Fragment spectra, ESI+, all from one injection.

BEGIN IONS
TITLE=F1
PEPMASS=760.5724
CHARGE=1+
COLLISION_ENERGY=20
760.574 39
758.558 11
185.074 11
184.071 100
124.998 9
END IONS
Likely formula C42H82NO8P ([M+H]+, ion C42H83NO8P+). This scan alone may not settle the call. (p = 0.81). RT = 706 s.
Peak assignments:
124.998: C2H6O4P+
184.071: C5H15NO4P+
760.574: C42H83NO8P+ precursor

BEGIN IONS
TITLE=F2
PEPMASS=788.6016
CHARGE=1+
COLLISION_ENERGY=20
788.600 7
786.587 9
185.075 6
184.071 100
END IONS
Tentative composition C44H85NO8P+. What was isolated is the M+2 isotope of that ion. (p = 0.80) The spectrum may be mixed. RT = 707 s

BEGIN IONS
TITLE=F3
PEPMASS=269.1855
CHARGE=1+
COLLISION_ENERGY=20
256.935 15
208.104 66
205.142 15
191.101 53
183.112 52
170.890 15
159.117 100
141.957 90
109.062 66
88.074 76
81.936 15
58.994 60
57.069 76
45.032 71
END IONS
By mass alone: 88.074 C4H10NO+, 57.069 C4H9+, 45.032 C2H5O+. Formula: undetermined. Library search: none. RT = 708 s

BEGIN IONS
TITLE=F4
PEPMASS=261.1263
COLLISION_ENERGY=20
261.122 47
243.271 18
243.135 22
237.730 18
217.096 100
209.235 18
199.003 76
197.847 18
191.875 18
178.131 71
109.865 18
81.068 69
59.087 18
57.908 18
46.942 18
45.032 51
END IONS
By mass alone: 59.087 C4H11+, 45.032 C2H5O+. Formula: undetermined. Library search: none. RT = 707 s

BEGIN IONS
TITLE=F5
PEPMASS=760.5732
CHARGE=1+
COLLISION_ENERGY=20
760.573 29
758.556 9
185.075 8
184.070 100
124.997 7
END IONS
Likely formula C42H82NO8P ([M+H]+, ion C42H83NO8P+). Likely class: Glycerophospholipids. This scan alone may not settle the call. (p = 0.83). RT = 708 s.
Peak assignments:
124.997: C2H6O4P+
184.070: C5H15NO4P+
760.573: C42H83NO8P+ precursor

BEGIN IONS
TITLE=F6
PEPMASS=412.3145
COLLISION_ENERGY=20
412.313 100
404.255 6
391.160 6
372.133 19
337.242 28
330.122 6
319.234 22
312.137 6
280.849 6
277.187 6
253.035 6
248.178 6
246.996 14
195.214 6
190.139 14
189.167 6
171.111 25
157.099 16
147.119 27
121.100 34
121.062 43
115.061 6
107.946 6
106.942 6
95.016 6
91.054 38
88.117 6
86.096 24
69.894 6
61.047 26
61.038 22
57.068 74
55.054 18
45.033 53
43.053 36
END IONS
By mass alone: 86.096 C5H12N+, 57.068 C4H9+, 55.054 C4H7+, 45.033 C2H5O+, 43.053 C3H7+. Tentative formulas, best first: C22H42N3O4+, score 0.26. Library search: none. RT = 708 s

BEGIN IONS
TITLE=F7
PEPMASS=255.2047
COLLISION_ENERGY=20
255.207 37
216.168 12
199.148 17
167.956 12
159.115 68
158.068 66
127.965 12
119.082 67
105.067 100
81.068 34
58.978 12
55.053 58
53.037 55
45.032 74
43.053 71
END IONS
Tentative formulas, best first: C14H27N2O2+, score 0.84. Assuming C14H27N2O2+: main product ions: 159.115 C12H15+, 119.082 C4H11N2O2+, 105.067 C3H9N2O2+, 81.068 C6H9+, 55.053 C4H7+, 53.037 C4H5+, 45.032 C2H5O+, 43.053 C3H7+. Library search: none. RT = 707 s

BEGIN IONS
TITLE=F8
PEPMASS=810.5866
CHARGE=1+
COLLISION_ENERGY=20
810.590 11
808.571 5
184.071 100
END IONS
Probably PC 38:4, C46H84NO8P, as [M+H]+. (p = 0.75). RT = 709 s.
Peak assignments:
184.071: C5H15NO4P+
810.590: C46H85NO8P+ precursor

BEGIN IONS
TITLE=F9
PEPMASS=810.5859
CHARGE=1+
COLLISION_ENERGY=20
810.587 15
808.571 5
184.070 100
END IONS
Likely formula C46H84NO8P ([M+H]+, ion C46H85NO8P+). Likely class: Glycerophospholipids. This scan alone may not settle the call. (p = 0.90). RT = 708 s.
Peak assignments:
184.070: C5H15NO4P+
810.587: C46H85NO8P+ precursor

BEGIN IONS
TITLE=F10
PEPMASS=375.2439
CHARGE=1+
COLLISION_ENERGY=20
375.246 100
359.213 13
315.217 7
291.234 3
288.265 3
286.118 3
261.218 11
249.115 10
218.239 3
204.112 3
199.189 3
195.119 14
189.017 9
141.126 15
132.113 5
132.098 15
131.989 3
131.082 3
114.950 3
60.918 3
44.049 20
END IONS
By mass alone: 132.113 C5H14N3O+, 44.049 C2H6N+. Formula: undetermined. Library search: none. RT = 706 s

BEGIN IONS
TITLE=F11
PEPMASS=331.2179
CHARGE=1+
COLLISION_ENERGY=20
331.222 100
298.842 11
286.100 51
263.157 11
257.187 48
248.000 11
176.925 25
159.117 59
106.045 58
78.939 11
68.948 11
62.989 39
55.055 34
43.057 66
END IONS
Losses from the precursor: C5H8 to 263.157. By mass alone: 55.055 C4H7+. Formula: undetermined. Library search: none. RT = 708 s

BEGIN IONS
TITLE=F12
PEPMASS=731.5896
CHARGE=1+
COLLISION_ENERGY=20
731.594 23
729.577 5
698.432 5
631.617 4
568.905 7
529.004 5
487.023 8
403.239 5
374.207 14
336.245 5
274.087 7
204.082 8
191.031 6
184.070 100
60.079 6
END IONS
Tentative composition C41H82N2O6P+. What was isolated is the M+2 isotope of that ion. RT = 708 s

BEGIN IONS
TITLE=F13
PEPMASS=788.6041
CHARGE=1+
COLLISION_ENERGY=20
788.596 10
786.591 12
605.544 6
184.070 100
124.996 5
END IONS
Tentative composition C44H85NO8P+. What was isolated is the M+2 isotope of that ion. (p = 0.68) The spectrum may be mixed. RT = 708 s

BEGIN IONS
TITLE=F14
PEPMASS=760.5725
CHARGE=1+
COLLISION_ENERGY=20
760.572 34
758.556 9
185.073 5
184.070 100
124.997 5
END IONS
A weak lead: PC 34:1, C42H82NO8P, [M+H]+. This scan alone may not settle the call. (p = 0.64). RT = 707 s.
Peak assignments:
184.070: C5H15NO4P+

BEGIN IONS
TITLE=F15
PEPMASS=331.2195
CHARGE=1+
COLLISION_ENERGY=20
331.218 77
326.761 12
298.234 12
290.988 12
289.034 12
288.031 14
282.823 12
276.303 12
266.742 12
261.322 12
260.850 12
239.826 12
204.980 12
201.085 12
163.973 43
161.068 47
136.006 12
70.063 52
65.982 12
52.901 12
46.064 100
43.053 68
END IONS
By mass alone: 70.063 C4H8N+, 46.064 C2H8N+, 43.053 C3H7+. Formula: undetermined. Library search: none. RT = 708 s

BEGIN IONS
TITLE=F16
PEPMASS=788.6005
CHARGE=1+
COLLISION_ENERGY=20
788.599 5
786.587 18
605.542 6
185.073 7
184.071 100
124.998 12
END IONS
Tentative composition C44H85NO8P+. What was isolated is the M+2 isotope of that ion. (p = 0.83) The spectrum may be mixed. RT = 708 s

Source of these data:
Sample origin: Homo sapiens
MS platform: Bruker TIMS tof MS
Preparation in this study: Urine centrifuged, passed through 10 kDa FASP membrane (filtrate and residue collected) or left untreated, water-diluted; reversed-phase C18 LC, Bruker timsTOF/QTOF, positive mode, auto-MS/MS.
Run details: extract: untreated raw urine; material: urine; sample source: Urine; factor: Metabolite peak Area; chromatography: Reversed phase; Bruker Intensity Solo 1.8 C18-2 (2.1 × 100 mm 1.8 μm 90 Å)
Study: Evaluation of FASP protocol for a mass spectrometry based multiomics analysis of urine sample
